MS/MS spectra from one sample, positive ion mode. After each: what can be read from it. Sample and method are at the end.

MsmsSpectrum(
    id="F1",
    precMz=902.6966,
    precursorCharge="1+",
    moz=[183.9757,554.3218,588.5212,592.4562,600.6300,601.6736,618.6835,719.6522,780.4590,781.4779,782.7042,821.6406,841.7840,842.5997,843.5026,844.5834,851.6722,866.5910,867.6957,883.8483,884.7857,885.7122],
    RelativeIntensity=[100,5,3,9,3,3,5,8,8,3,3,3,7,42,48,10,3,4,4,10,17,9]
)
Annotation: Ion formula probably C54H97NO7P+. This scan alone may not settle the call. Retention time: 1419 s.

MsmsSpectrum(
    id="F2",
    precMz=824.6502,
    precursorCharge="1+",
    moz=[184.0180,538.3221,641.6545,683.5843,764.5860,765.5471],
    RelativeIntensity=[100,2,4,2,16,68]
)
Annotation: Ion formula probably C48H91NO7P+. This scan alone may not settle the call. Much of the strong signal is not assigned to this ion. Retention time: 1384 s.

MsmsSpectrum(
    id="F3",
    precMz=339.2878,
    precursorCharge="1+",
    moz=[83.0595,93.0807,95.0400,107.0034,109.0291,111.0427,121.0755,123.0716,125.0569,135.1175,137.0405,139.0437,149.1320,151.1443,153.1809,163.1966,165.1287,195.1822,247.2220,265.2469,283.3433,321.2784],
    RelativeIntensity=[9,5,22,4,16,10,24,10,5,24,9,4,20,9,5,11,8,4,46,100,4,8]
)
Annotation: Ion formula probably C21H39O3+. This scan alone may not settle the call. Much of the strong signal is not assigned to this ion. Retention time: 1401 s.

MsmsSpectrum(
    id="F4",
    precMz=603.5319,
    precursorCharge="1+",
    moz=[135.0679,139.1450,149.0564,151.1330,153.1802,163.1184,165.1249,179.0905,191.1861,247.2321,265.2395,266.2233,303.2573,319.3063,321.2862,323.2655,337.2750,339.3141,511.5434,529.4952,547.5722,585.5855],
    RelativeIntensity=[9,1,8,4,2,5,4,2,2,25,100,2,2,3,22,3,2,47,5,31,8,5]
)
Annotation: Ion formula probably C39H71O4+. This scan alone may not settle the call. Much of the strong signal is not assigned to this ion. Retention time: 1399 s.

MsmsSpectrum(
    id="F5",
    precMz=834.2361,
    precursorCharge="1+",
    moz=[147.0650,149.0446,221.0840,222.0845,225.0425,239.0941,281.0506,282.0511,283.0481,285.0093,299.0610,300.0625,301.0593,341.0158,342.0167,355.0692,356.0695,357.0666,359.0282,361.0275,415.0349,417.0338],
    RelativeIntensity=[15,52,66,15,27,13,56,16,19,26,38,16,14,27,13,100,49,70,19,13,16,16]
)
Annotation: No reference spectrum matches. No confident formula. Low-mass fragments fit 149.0446 C5H9O5+, 147.0650 C6H11O4+. Retention time: 1411 s.

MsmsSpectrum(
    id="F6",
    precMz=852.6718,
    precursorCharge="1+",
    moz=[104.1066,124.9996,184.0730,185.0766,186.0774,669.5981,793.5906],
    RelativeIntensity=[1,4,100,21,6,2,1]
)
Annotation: Likely the lipid PC O-42:5 (C50H92NO7P, [M+H]+). What was isolated is the M+2 isotope of that ion. Retention time: 1374 s.

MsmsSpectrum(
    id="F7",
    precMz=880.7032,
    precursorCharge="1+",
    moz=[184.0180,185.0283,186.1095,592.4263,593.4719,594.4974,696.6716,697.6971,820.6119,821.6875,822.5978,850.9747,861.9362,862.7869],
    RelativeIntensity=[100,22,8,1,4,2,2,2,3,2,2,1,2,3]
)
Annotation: Ion formula probably C52H97NO7P+. What was isolated is the M+2 isotope of that ion. Retention time: 1434 s.

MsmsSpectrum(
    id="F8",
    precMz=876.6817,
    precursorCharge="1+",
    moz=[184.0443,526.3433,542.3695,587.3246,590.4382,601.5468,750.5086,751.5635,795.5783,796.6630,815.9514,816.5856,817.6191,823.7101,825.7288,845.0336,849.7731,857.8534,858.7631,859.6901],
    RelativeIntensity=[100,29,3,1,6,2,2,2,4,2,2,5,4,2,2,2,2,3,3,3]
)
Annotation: Ion formula probably C52H95NO7P+. This scan alone may not settle the call. Retention time: 1424 s.

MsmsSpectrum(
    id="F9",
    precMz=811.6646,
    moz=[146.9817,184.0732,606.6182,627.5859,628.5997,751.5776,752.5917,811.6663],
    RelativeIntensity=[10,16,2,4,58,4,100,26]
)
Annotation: Likely the lipid SM 40:0;O2 (C45H93N2O6P, [M+Na]+). Retention time: 1419 s.
Annotated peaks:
- 811.6663 = C45H93N2NaO6P+ (precursor)
- 752.5917 = C42H84NNaO6P+ (loss of C3H9N)
- 146.9817 = C2H5NaO4P+

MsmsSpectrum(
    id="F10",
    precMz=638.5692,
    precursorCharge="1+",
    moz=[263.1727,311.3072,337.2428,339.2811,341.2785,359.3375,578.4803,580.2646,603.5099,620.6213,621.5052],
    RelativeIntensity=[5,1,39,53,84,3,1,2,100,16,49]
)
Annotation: Ion formula probably C39H76NO5+. Much of the strong signal is not assigned to this ion. Retention time: 1410 s.

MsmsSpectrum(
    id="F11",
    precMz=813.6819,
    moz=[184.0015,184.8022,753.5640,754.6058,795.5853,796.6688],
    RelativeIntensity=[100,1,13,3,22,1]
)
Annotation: Ion formula probably C47H94N2O6P+. Retention time: 1413 s.

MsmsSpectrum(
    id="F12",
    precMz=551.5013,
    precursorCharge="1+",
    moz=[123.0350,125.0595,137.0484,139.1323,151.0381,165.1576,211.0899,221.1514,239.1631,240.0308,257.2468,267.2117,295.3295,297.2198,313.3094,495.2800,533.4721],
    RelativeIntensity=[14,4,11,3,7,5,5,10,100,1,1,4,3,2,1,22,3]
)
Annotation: Ion formula probably C35H67O4+. Retention time: 1387 s.
Annotated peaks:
- 239.1631 = C14H23O3+
- 125.0595 = C7H9O2+

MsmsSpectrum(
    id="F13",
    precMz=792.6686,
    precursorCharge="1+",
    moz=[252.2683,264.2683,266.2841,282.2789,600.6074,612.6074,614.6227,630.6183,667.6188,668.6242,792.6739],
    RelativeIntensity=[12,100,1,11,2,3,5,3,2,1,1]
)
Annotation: Likely the lipid HexCer 42:2;O2 (C48H91NO8, [M+H-H2O]+). Retention time: 1407 s.
Annotated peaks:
- 792.6739 = C48H90NO7+ (precursor)
- 614.6227 = C42H80NO+
- 282.2789 = C18H36NO+
- 264.2683 = C18H34N+
- 252.2683 = C17H34N+

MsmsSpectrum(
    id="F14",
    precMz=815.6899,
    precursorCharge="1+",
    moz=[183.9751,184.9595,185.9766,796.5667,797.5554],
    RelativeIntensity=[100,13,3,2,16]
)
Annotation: Ion formula probably C47H94N2O6P+. What was isolated is the M+2 isotope of that ion. Retention time: 1409 s.

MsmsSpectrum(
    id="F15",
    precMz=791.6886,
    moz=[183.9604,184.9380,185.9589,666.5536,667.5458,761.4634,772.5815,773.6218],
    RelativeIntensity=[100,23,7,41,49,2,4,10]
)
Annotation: Ion formula probably C45H94N2O6P+. What was isolated is the M+2 isotope of that ion. Retention time: 1418 s.

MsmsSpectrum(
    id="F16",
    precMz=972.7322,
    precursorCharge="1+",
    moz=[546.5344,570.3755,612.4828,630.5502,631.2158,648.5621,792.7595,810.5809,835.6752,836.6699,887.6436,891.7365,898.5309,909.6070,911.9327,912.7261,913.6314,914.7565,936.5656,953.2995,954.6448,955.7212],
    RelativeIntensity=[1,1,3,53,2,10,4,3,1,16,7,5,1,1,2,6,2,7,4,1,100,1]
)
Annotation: Ion formula probably C54H102NO13+. This scan alone may not settle the call. Retention time: 1380 s.

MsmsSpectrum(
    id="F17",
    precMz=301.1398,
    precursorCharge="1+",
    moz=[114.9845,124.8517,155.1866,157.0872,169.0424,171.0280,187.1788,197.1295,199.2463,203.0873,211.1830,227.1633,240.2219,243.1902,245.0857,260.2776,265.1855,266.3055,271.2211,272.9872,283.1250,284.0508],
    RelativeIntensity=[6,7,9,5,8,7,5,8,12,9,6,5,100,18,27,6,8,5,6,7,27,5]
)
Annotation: The ion is C16H22NaO4+. Another ion of the same compound would help confirm this. Retention time: 1422 s.

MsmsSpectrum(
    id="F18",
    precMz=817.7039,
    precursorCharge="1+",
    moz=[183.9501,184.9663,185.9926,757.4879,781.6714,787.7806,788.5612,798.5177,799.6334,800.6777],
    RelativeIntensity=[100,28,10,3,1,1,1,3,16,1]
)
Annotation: Ion formula probably C47H96N2O6P+. What was isolated is the M+2 isotope of that ion. Retention time: 1416 s.

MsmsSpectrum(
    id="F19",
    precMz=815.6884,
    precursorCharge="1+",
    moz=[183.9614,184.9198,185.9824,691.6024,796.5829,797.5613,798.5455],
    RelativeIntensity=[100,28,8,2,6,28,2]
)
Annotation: Ion formula probably C47H94N2O6P+. What was isolated is the M+2 isotope of that ion. Retention time: 1380 s.

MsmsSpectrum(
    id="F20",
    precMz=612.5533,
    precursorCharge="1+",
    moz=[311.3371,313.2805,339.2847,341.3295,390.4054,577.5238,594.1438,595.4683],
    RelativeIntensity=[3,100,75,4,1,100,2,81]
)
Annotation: Ion formula probably C37H74NO5+. This scan alone may not settle the call. Much of the strong signal is not assigned to this ion. Retention time: 1398 s.

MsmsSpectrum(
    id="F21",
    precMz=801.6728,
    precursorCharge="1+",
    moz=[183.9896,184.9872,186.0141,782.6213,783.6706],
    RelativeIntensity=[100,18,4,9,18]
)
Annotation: Ion formula probably C54H89O4+. Much of the strong signal is not assigned to this ion. Retention time: 1377 s.

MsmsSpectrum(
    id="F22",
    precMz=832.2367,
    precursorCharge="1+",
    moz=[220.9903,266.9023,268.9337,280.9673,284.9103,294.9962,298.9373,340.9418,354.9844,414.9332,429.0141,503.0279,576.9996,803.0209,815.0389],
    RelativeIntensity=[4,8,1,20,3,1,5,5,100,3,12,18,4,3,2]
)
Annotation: Reads as siloxane background ion. This scan alone may not settle the call. Retention time: 1403 s.

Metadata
Species: Homo sapiens
Acquired on: LTQ Velos ETD
Method: LC-MS/MS lipidomics positive mode
Clinical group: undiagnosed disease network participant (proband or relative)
Material: blood plasma
Title: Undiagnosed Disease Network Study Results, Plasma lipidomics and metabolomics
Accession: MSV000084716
